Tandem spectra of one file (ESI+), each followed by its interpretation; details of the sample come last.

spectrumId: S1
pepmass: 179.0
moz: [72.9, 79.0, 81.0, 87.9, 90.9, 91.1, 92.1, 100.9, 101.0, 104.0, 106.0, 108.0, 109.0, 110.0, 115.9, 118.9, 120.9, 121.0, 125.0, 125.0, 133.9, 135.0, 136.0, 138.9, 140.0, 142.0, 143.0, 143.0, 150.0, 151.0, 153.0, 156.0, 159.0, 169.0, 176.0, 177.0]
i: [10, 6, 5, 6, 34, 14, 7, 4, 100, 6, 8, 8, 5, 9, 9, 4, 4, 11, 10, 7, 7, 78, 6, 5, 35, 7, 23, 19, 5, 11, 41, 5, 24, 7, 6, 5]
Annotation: Reads as calcium adduct ion (CaC3H11N2O2S+). Confidence 0.65. Eluted at 46 s.

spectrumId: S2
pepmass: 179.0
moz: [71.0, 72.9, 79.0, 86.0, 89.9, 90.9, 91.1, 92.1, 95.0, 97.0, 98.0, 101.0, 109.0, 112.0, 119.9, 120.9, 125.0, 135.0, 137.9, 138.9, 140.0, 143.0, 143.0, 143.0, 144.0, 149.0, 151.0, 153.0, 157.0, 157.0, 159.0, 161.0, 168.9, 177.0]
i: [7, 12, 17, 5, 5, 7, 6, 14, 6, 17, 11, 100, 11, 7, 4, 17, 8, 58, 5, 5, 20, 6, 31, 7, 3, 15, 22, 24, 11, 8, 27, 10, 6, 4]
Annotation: Likely inorganic or metal-containing ion. A better scan would help confirm this. Confidence 0.70. Eluted at 48 s.

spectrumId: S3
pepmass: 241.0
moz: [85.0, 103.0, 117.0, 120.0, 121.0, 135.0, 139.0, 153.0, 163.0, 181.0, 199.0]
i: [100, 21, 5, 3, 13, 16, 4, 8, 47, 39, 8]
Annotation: Likely inorganic or metal-containing ion. Confidence 0.80. Eluted at 51 s.

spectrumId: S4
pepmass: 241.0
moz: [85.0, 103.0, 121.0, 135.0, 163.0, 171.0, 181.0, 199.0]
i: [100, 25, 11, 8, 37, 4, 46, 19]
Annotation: Likely inorganic or metal-containing ion. Confidence 0.80. Eluted at 52 s.

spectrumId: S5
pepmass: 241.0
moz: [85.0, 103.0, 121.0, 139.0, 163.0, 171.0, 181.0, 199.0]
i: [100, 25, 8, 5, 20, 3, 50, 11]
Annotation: Likely inorganic or metal-containing ion. Confidence 0.80. Eluted at 53 s.

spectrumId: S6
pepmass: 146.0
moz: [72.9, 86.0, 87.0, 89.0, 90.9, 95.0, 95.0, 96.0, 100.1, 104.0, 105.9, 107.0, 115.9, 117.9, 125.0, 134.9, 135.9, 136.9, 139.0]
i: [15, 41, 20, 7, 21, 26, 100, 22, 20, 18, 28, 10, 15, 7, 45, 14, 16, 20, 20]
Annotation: Likely inorganic or metal-containing ion. A better scan would help confirm this. Confidence 0.51. Eluted at 54 s.

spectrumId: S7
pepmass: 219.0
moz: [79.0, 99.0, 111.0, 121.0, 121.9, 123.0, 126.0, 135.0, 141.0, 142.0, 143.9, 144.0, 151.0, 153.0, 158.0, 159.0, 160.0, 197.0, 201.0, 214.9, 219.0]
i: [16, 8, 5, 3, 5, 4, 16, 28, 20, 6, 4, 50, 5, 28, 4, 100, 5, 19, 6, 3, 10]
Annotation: Likely inorganic or metal-containing ion. A better scan would help confirm this. Confidence 0.68. Eluted at 57 s.

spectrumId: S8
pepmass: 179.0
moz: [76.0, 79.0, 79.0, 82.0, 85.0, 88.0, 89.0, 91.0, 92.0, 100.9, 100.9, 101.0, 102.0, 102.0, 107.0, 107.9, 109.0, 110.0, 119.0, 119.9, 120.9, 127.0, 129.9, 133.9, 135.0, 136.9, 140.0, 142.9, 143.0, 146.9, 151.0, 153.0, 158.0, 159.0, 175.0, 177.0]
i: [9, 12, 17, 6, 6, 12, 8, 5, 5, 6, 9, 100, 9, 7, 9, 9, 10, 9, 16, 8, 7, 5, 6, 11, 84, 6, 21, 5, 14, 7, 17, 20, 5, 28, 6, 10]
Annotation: Likely inorganic or metal-containing ion. A better scan would help confirm this. Confidence 0.65. Eluted at 61 s.

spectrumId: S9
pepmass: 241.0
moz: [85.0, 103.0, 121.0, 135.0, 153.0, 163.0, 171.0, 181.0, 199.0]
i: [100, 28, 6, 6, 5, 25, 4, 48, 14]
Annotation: Likely inorganic or metal-containing ion. Confidence 0.80. Eluted at 67 s.

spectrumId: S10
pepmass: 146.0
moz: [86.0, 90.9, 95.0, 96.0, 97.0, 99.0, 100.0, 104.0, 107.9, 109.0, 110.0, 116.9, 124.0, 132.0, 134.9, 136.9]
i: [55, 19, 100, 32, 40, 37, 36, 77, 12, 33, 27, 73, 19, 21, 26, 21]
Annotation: Likely inorganic or metal-containing ion. A better scan would help confirm this. Confidence 0.69. Eluted at 69 s.

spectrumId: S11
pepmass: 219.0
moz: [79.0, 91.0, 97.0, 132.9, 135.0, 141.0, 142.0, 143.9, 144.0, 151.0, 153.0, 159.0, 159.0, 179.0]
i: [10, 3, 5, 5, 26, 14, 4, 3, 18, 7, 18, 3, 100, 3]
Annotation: Likely inorganic or metal-containing ion. A better scan would help confirm this. Confidence 0.59. Eluted at 73 s.

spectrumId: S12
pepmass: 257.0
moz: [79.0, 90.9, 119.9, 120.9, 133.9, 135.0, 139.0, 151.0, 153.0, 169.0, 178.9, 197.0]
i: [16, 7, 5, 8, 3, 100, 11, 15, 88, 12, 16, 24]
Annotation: Likely inorganic or metal-containing ion. Confidence 0.80. Eluted at 74 s.

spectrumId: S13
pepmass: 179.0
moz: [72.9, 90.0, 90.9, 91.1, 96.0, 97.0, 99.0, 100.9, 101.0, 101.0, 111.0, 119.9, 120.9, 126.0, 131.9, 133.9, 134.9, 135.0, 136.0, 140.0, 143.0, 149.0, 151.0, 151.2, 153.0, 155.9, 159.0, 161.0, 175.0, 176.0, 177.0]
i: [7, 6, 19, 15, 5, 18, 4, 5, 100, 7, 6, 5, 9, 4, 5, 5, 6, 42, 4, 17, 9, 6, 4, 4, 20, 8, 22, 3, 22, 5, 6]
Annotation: Tentative composition C4H12NaO2S2+. A better scan would help confirm this. Eluted at 75 s.

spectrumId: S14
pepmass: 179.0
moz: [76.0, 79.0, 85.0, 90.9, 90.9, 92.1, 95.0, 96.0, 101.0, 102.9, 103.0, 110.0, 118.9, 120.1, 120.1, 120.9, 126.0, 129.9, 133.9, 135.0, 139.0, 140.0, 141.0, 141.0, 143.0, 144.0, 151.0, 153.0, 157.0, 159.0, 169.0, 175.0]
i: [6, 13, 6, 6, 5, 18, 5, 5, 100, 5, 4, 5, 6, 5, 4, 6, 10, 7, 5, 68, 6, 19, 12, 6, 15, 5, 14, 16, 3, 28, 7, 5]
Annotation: Tentative composition C4H12NaO2S2+. A better scan would help confirm this. Eluted at 77 s.

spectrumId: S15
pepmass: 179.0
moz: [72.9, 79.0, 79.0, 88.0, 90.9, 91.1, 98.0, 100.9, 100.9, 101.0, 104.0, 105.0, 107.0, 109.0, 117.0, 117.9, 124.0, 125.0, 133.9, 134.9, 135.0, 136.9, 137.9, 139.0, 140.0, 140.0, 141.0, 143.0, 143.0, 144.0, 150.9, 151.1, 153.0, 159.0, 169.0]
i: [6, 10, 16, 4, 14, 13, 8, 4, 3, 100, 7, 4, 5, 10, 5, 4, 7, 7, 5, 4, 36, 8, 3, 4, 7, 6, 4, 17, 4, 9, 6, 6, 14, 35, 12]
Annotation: Tentative composition C4H12NaO2S2+. A better scan would help confirm this. Eluted at 78 s.

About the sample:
Acquired on: Maxis II HD Bruker q-TOF
This injection: run type: standard
Title: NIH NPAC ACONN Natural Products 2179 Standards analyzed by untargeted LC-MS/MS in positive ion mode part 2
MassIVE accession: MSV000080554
